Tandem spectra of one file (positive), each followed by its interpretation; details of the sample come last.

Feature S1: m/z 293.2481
strong (>30%): 109.102 [C8H13+ loss of C11H20O2] 95.086 [C7H11+ loss of C12H22O2] 81.070 [C6H9+] 67.054 [C5H7+]
medium (5-30%): 293.248 [C19H33O2+ precursor] 261.222 [C18H29O+ loss of CH4O] 243.211 [C18H27+ loss of CH6O2] 161.133 [C12H17+ loss of C7H16O2] 123.117 [C9H15+ loss of C10H18O2] 121.102 [C9H13+ loss of C10H20O2] 107.086 [C8H11+ loss of C11H22O2] 93.070 [C7H9+] 79.054 [C6H7+] 55.055 [C4H7+]
-> A weak lead: FA 18:3 methyl ester, C19H32O2, [M+H]+. Estimated probability 0.59. Retention time: 435 s.

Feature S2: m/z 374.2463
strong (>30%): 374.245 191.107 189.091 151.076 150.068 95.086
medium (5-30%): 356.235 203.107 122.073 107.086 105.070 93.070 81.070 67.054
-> Precursor loses H2O to 356.235. Tentative formulas, best first: C19H37NO4P+ (score 0.58, explains 100%). Top candidate: [M+H]+ of C19H36NO4P. If C19H37NO4P+: assigned ions: 356.235 C19H35NO3P+, 107.086 C8H11+, 105.070 C8H9+, 95.086 C7H11+, 93.070 C7H9+, 81.070 C6H9+, 67.054 C5H7+. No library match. Retention time: 436 s.

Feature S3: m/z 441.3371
strong (>30%): 155.011 98.984 95.086 [C7H11+]
medium (5-30%): 423.327 [C29H43O2+ loss of H2O] 229.047 147.117 [C11H15+] 121.101 [C9H13+] 119.086 [C9H11+] 109.102 [C8H13+] 107.086 [C8H11+] 105.070 [C8H9+] 93.070 [C7H9+] 81.070 [C6H9+] 69.070 [C5H9+]
-> Best ion formula, uncertain: C29H45O3+. Estimated probability 0.80. Retention time: 440 s.

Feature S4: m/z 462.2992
strong (>30%): 462.301 [C23H45NO6P+ precursor] 444.287 [C23H43NO5P+ loss of H2O] 308.295 [C20H38NO+ loss of C3H7O5P] 290.285 [C20H36N+ loss of C3H9O6P] 165.092 [C10H13O2+] 95.086 [C7H11+] 81.070 [C6H9+] 67.054 [C5H7+]
medium (5-30%): 109.101 [C8H13+] 93.070 [C7H9+] 84.081 [C5H10N+] 79.054 [C6H7+] 69.070 [C5H9+] 55.055 [C4H7+]
-> Likely the lipid LPE O-18:3 (C23H44NO6P, [M+H]+). Estimated probability 0.81. Retention time: 442 s.

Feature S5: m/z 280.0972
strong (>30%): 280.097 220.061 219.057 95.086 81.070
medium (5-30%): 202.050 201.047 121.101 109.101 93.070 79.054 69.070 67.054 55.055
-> Precursor loses C6H6 to 202.050. Small ions: 95.086 C7H11+, 93.070 C7H9+, 81.070 C6H9+, 79.054 C6H7+, 69.070 C5H9+, 67.054 C5H7+, 55.055 C4H7+. No formula scored well. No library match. Retention time: 444 s.

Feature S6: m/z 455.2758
strong (>30%): 155.011 [C3H8O5P+] 98.984 [H4O4P+]
medium (5-30%): 314.278 313.274 [C19H37O3+ loss of C2H7O5P] 229.048 [C6H14O7P+] 173.021 [C3H10O6P+] 97.102 [C7H13+] 95.086 [C7H11+] 83.086 [C6H11+] 81.070 [C6H9+] 69.070 [C5H9+] 57.070 [C4H9+] 57.034 [C3H5O+] 55.055 [C4H7+]
-> A weak lead: LPG O-15:1, C21H43O8P, [M+H]+. Estimated probability 0.67. Retention time: 444 s.

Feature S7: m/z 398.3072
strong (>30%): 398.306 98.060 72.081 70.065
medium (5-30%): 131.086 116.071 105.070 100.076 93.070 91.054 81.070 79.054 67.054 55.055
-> Tentative formulas, best first: C26H40NO2+ (score 0.82, explains 100%). If C26H40NO2+: assigned ions: 131.086 C10H11+, 116.071 C5H10NO2+, 105.070 C8H9+, 100.076 C5H10NO+, 98.060 C5H8NO+, 93.070 C7H9+, 91.054 C7H7+, 81.070 C6H9+, 79.054 C6H7+, 72.081 C4H10N+, 70.065 C4H8N+, 67.054 C5H7+, 55.055 C4H7+. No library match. Retention time: 445 s.

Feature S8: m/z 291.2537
strong (>30%): 151.097 [C6H15O4+ loss of C10H20] 89.060 71.086 [C5H11+] 57.070 [C4H9+]
medium (5-30%): 133.086 107.070 [C4H11O3+ loss of C12H24O] 85.101 [C6H13+] 79.054 [C6H7+]
weak (<5%): 95.086 [C7H11+ loss of C9H24O4] 93.070 [C7H9+ loss of C9H26O4] 69.070 [C5H9+]
-> Tentatively 2-[2-(2-decoxyethoxy)ethoxy]ethanol, CCCCCCCCCCOCCOCCOCCO or a related isomer (C16H34O4, [M+H]+). Class: Organooxygen compounds. Estimated probability 0.53. Retention time: 445 s.
Candidates for C16H34O4 [M+H]+, with the chance of each: 2-[2-(2-decoxyethoxy)ethoxy]ethanol, CCCCCCCCCCOCCOCCOCCO, p=0.53; 2-[2-(2-decan-2-yloxyethoxy)ethoxy]ethanol, CCCCCCCCC(C)OCCOCCOCCO, p=0.04; not listed, p=0.43

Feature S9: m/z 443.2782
strong (>30%): 443.277 [C25H40NaO5+ precursor] 165.091 [C10H13O2+] 81.070 [C6H9+] 69.070 [C5H9+]
medium (5-30%): 425.345 205.122 [C13H17O2+] 151.076 [C9H11O2+] 149.096 [C10H13O+] 109.101 [C8H13+] 98.984 95.086 [C7H11+] 83.086 [C6H11+] 67.054 [C5H7+] 55.055 [C4H7+]
-> Best ion formula, uncertain: C25H40NaO5+. Estimated probability 0.59. Retention time: 448 s.

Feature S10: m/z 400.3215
strong (>30%): 105.070 [C8H9+] 93.070 [C7H9+] 91.054 [C7H7+] 79.054 [C6H7+] 74.097 [C4H12N+] 57.070 [C4H9+]
medium (5-30%): 400.322 [C26H42NO2+ precursor] 145.101 [C11H13+] 131.086 [C10H11+] 119.086 [C9H11+] 117.070 [C9H9+] 100.076 [C5H10NO+] 81.070 [C6H9+] 67.054 [C5H7+]
-> Best ion formula, uncertain: C26H42NO2+. Estimated probability 0.74. Retention time: 449 s.

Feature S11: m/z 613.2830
strong (>30%): 498.289 480.278 462.268 337.253 126.022 [C2H8NO3S+]
medium (5-30%): 516.299 [C26H46NO7S+ loss of H3NO3S] 319.242 227.144 [C16H19O+] 213.164 [C16H21+] 209.133 208.064 [C7H14NO4S+] 199.148 [C15H19+] 157.102 [C12H13+] 95.086 [C7H11+]
-> The ion is C26H49N2O10S2+. Estimated probability 0.97. Retention time: 450 s.

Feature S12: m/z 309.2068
strong (>30%): 277.180 [C17H25O3+ loss of CH4O] 137.060 [C8H9O2+ loss of C10H20O2]
medium (5-30%): 295.190 [C17H27O4+ loss of CH2] 249.186 231.175 [C16H23O+ loss of C2H6O3] 111.044 [C6H7O2+ loss of C12H22O2] 109.065 [C7H9O+] 107.086 [C8H11+] 95.086 [C7H11+] 93.070 [C7H9+] 81.070 [C6H9+] 69.070 [C5H9+] 67.054 [C5H7+] 55.055 [C4H7+]
-> C18H29O4+; most likely C18H28O4 as [M+H]+. No structure assigned. Estimated probability 0.77. Retention time: 451 s.

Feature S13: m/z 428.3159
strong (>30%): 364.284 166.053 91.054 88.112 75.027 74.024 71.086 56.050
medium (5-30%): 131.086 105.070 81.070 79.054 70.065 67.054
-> Small ions: 131.086 C10H11+, 105.070 C8H9+, 91.054 C7H7+, 88.112 C5H14N+, 81.070 C6H9+, 79.054 C6H7+, 74.024 C2H4NO2+, 71.086 C5H11+, 70.065 C4H8N+, 67.054 C5H7+, 56.050 C3H6N+. Commonly read as 91.054 (benzyl or tropylium), 70.065 (proline immonium), though other structures fit. No formula scored well. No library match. Retention time: 453 s.

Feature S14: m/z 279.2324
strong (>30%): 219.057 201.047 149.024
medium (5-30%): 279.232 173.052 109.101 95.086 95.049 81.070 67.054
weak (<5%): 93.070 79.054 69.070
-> The ion is C18H31O2+. Retention time: 453 s.

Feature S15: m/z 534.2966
strong (>30%): 263.237 [C18H31O+] 245.226 [C18H29+] 104.107 [C5H14NO+] 95.086 [C7H11+] 81.070 [C6H9+] 67.054 [C5H7+]
medium (5-30%): 534.297 [C24H50KNO7P+ precursor] 475.223 [C21H41KO7P+ loss of C3H9N] 337.274 [C21H37O3+ loss of C3H13KNO4P] 109.101 [C8H13+] 105.070 [C8H9+] 93.070 [C7H9+] 86.097 [C5H12N+] 69.070 [C5H9+]
-> Likely the lipid LPC 16:0 (C24H50NO7P, [M+K]+). Estimated probability 0.71. Retention time: 455 s.

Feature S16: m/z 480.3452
strong (>30%): 480.347 [C24H51NO6P+ precursor] 339.290 [C21H39O3+ loss of C3H12NO3P] 125.000 [C2H6O4P+] 104.107 [C5H14NO+] 86.097 [C5H12N+]
medium (5-30%): 308.295 [C20H38NO+ loss of C4H13O5P] 184.074 [C5H15NO4P+] 95.086 [C7H11+] 83.086 [C6H11+] 81.070 [C6H9+] 69.070 [C5H9+] 62.060 [C2H8NO+] 60.081 [C3H10N+] 55.055 [C4H7+]
-> Likely the lipid LPC O-16:1 (C24H50NO6P, [M+H]+). Estimated probability 0.85. Retention time: 455 s.

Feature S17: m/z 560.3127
strong (>30%): 104.107 [C5H14NO+]
medium (5-30%): 560.311 [C26H52KNO7P+ precursor] 501.238 [C23H43KO7P+ loss of C3H9N] 86.097 [C5H12N+]
-> Likely the lipid LPC 18:1 (C26H52NO7P, [M+K]+). Estimated probability 0.88. Retention time: 455 s.

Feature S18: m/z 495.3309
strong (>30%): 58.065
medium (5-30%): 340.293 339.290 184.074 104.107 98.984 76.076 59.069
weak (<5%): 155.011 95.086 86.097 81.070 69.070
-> Small ions: 104.107 C5H14NO+, 76.076 C3H10NO+, 58.065 C3H8N+. No formula scored well. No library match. Retention time: 458 s.

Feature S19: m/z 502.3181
strong (>30%): 133.102 [C10H13+]
medium (5-30%): 189.112 [C9H17O4+] 171.102 [C9H15O3+] 153.091 [C9H13O2+] 149.097 [C10H13O+] 111.081 [C7H11O+] 109.065 [C7H9O+] 91.054 [C7H7+ benzyl/tropylium] 85.065 [C5H9O+] 81.070 [C6H9+] 79.054 [C6H7+] 67.055 [C5H7+] 57.070 [C4H9+]
weak (<5%): 105.070 [C8H9+]
-> Likely CCCc1ccc(C2OC(C(O)CO)C3OC(c4ccc(CCC)cc4)OC(CCC)C3O2)cc1 (C29H40O6, [M+NH4]+). Estimated probability 0.79. Retention time: 458 s.
Candidates for C29H40O6 [M+NH4]+, with the chance of each: CCCc1ccc(C2OC(C(O)CO)C3OC(c4ccc(CCC)cc4)OC(CCC)C3O2)cc1, p=0.79; not listed, p=0.21

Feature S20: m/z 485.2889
strong (>30%): 313.274 [C19H37O3+ loss of C3H9O6P]
medium (5-30%): 449.267 [C22H42O7P+ loss of 2 H2O] 155.011 [C3H8O5P+] 133.101 [C10H13+] 109.102 [C8H13+] 98.984 [H4O4P+] 95.086 [C7H11+] 91.054 [C7H7+] 85.101 [C6H13+] 81.070 [C6H9+] 71.086 [C5H11+] 67.054 [C5H7+] 57.070 [C4H9+] 57.034 [C3H5O+]
-> A weak lead: LPG 16:0, C22H45O9P, [M+H]+. Estimated probability 0.65. Retention time: 461 s.

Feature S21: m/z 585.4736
strong (>30%): 297.243 [C18H33O3+] 279.232 [C18H31O2+] 121.102 [C9H13+] 109.101 [C8H13+] 95.086 [C7H11+] 81.070 [C6H9+] 69.070 [C5H9+] 67.054 [C5H7+]
medium (5-30%): 567.462 [C34H63O6+ loss of H2O] 261.221 [C18H29O+] 107.086 [C8H11+] 93.070 [C7H9+] 83.086 [C6H11+] 55.055 [C4H7+]
-> Best ion formula, uncertain: C34H65O7+. Retention time: 469 s.

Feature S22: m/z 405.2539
strong (>30%): 405.254 [C26H33N2O2+ precursor] 349.191 [C22H25N2O2+ loss of C4H8] 203.118 [C12H15N2O+]
medium (5-30%): 390.226 389.223 [C25H29N2O2+ loss of CH4] 347.175 [C22H23N2O2+ loss of C4H10] 334.167 [C21H22N2O2+•] 333.160 [C21H21N2O2+ loss of C5H12] 332.165 [C22H22NO2+ loss of C4H11N] 304.133 [C20H18NO2+ loss of C6H15N] 188.108 [C12H14NO+] 188.094 [C11H12N2O+•] 186.092 [C12H12NO+] 173.084 [C11H11NO+•]
-> Best ion formula, uncertain: C26H33N2O2+. Estimated probability 0.64. Retention time: 473 s.
Candidates for C26H32N2O2 [M+H]+, with the chance of each: CCOc1ccc2c(c1)C(C)=CC(C)(C)N2c1cc(O)cc2c1NC(C)(C)C=C2C, p=0.17; not listed, p=0.83

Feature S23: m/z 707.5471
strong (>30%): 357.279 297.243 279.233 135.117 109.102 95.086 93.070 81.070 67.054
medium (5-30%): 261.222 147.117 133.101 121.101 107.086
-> Tentative formulas, best first: C42H75O8+ (score 0.89, explains 97%). Top candidate: [M+H]+ of C42H74O8. If C42H75O8+: assigned ions: 357.279 C24H37O2+, 297.243 C18H33O3+, 279.233 C18H31O2+, 261.222 C18H29O+, 147.117 C11H15+, 135.117 C10H15+, 133.101 C10H13+, 121.101 C9H13+, 109.102 C8H13+, 107.086 C8H11+, 95.086 C7H11+, 93.070 C7H9+, 81.070 C6H9+, 67.054 C5H7+. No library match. Retention time: 480 s.

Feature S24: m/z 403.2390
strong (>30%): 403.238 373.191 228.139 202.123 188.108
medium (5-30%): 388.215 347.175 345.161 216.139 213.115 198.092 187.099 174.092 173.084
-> The ion at 202.123 would be the monomer if this is a proton-bound dimer. Precursor loses C4H8 to 347.175. Tentative formulas, best first: C26H31N2O2+ (score 0.86, explains 100%). Top candidate: [M+H]+ of C26H30N2O2. If C26H31N2O2+: fragment formulas: 373.191 C24H25N2O2+, 347.175 C22H23N2O2+, 345.161 C22H21N2O2+, 228.139 C15H18NO+, 216.139 C14H18NO+, 202.123 C13H16NO+, 198.092 C13H12NO+, 188.108 C12H14NO+, 174.092 C11H12NO+. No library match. Retention time: 482 s.

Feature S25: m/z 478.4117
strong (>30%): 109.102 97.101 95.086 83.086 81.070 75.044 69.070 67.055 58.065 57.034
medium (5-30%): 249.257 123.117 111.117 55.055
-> Tentative formulas, best first: C26H56NO6+ (score 0.87, explains 93%). If C26H56NO6+: assigned ions: 249.257 C18H33+, 123.117 C9H15+, 111.117 C8H15+, 109.102 C8H13+, 97.101 C7H13+, 95.086 C7H11+, 83.086 C6H11+, 81.070 C6H9+, 75.044 C3H7O2+, 69.070 C5H9+, 67.055 C5H7+, 57.034 C3H5O+, 55.055 C4H7+. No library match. Retention time: 484 s.

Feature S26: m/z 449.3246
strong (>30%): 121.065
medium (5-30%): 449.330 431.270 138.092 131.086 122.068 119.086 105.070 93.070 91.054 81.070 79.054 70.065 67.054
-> Best ion formula, uncertain: C30H42NO2+. What was isolated is the M+1 isotope of that ion. Estimated probability 0.65. Retention time: 488 s.

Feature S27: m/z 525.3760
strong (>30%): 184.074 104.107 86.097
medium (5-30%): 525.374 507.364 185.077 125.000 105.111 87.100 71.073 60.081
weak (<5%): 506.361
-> The ion is C26H55NO7P+. What was isolated is the M+1 isotope of that ion. Estimated probability 0.98. Retention time: 489 s.

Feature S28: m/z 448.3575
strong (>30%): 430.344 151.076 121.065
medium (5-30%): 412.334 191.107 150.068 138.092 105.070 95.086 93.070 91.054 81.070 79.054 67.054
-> Small ions: 138.092 C8H12NO+, 121.065 C8H9O+, 105.070 C8H9+, 95.086 C7H11+, 93.070 C7H9+, 91.054 C7H7+, 81.070 C6H9+, 79.054 C6H7+, 67.054 C5H7+. Commonly read as 91.054 (benzyl or tropylium), though other structures fit. No formula scored well. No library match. Retention time: 492 s.

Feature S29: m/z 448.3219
strong (>30%): 430.344 151.076 [C9H11O2+] 121.065 [C8H9O+]
medium (5-30%): 412.334 191.107 [C12H15O2+] 150.068 [C9H10O2+•] 138.092 [C8H12NO+] 105.070 [C8H9+] 95.086 [C7H11+] 93.070 [C7H9+] 91.054 [C7H7+] 81.070 [C6H9+] 79.054 [C6H7+] 67.054 [C5H7+]
-> C30H42NO2+; most likely C30H41NO2 as [M+H]+. No structure assigned. Estimated probability 0.71. Retention time: 494 s.

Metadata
Sample origin: Mus musculus
Mass spectrometer: Q Exactive
Strain: C57BL/6J
Method: Q Exactive
Material: feces
Project: Hyperglycemic Gut Antibiotic Resilience
Accession: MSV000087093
